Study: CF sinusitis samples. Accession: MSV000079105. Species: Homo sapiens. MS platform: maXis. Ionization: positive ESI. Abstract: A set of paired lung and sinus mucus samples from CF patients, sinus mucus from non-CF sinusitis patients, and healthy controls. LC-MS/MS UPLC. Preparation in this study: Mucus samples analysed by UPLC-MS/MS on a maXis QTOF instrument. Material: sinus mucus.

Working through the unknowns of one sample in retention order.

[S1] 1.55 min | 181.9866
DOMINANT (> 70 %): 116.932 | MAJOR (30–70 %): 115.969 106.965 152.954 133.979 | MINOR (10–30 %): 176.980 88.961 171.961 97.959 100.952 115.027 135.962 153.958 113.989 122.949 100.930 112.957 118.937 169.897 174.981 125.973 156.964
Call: Likely inorganic or metal-containing ion. (p = 0.65)

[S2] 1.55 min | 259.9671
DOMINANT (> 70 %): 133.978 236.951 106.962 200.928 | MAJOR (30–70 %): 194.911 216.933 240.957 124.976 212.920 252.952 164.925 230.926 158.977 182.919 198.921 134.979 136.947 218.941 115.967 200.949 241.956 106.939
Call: Likely inorganic or metal-containing ion. (p = 0.65)

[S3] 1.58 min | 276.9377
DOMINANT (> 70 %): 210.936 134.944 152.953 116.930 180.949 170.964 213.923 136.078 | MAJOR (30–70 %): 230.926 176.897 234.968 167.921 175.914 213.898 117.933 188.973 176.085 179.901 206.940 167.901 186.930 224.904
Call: Likely inorganic or metal-containing ion. (p = 0.65)

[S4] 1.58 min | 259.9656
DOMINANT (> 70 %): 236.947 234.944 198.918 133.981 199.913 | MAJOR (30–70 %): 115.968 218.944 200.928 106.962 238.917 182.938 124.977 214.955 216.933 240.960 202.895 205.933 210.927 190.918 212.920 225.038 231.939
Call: Likely inorganic or metal-containing ion. (p = 0.65)

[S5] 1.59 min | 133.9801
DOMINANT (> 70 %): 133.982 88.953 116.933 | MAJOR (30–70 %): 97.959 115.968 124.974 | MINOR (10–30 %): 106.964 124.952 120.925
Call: Likely inorganic or metal-containing ion. (p = 0.80)

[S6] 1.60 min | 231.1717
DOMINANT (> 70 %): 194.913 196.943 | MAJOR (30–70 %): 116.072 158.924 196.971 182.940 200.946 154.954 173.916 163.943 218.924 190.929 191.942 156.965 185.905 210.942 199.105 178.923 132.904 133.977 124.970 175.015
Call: Formula: undetermined. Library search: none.

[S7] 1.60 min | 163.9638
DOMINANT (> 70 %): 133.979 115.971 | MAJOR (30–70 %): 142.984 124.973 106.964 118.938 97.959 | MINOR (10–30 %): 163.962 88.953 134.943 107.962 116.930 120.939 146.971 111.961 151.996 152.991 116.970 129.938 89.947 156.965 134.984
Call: Likely inorganic or metal-containing ion. (p = 0.65)

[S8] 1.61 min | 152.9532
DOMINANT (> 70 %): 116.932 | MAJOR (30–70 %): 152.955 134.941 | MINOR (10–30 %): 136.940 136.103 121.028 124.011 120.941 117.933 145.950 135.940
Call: Likely inorganic or metal-containing ion. (p = 0.80)

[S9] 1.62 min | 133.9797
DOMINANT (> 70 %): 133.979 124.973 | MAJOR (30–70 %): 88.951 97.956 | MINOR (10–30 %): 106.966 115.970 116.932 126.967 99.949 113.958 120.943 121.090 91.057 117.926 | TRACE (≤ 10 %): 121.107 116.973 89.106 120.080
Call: Likely inorganic or metal-containing ion. (p = 0.80)

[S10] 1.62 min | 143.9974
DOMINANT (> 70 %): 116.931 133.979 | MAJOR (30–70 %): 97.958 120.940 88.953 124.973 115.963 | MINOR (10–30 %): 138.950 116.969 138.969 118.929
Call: Likely inorganic or metal-containing ion. (p = 0.80)

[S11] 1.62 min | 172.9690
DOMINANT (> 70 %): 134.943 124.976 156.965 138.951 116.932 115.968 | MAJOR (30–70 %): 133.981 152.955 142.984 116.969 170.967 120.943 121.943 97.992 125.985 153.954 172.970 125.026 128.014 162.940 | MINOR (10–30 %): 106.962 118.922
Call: Likely inorganic or metal-containing ion. (p = 0.65)

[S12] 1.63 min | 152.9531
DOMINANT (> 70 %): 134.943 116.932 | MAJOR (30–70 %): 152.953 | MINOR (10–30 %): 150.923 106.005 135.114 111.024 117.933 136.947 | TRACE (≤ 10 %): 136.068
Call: Likely inorganic or metal-containing ion. (p = 0.80)

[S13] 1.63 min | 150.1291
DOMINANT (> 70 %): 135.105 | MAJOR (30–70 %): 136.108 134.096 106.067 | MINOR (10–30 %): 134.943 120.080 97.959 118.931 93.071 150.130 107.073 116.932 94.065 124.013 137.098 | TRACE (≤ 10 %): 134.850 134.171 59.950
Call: The ion is C10H16N+. A better scan would help confirm this. Much of the strong signal is not assigned to this ion.

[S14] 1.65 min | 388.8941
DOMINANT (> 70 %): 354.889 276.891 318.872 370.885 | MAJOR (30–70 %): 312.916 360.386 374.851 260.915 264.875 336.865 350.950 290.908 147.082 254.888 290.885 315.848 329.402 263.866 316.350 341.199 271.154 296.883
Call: Likely inorganic or metal-containing ion. (p = 0.65)

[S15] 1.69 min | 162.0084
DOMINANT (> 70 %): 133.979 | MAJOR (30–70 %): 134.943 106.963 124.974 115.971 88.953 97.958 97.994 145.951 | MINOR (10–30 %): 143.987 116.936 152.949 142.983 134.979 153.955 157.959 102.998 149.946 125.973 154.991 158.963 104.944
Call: Likely inorganic or metal-containing ion. (p = 0.65)

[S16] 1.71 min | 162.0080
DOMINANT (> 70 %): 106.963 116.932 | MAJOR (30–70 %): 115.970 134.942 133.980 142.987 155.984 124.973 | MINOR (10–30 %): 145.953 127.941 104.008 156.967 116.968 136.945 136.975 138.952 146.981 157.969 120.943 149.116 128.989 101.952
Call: Likely inorganic or metal-containing ion. (p = 0.65)

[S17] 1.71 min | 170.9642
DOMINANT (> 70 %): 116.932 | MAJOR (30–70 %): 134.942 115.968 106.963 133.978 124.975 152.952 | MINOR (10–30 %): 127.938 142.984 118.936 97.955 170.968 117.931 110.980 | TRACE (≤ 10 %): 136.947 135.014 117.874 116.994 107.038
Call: Likely inorganic or metal-containing ion. (p = 0.80)

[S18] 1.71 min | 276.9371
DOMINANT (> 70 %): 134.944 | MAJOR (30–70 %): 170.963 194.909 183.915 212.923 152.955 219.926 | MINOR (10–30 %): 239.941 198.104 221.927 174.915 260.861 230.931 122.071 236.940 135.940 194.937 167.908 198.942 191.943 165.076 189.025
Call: Likely inorganic or metal-containing ion. (p = 0.65)

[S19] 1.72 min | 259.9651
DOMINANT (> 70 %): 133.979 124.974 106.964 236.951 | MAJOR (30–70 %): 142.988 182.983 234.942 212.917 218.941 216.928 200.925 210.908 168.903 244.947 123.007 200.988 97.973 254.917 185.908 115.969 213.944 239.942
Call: Likely inorganic or metal-containing ion. (p = 0.65)

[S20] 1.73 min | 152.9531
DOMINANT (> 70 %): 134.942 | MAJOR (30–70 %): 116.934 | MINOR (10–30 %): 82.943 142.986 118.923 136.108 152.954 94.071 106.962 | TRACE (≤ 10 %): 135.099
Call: Likely inorganic or metal-containing ion. (p = 0.65)

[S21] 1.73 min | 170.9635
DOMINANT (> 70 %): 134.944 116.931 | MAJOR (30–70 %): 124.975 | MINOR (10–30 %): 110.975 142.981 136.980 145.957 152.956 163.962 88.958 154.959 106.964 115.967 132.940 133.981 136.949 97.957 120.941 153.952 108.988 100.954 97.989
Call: Likely inorganic or metal-containing ion. (p = 0.65)

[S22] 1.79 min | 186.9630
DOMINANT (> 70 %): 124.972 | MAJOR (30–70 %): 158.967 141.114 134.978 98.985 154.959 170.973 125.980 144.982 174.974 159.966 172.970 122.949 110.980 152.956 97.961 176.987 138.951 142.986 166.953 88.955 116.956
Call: Likely inorganic or metal-containing ion. (p = 0.65)
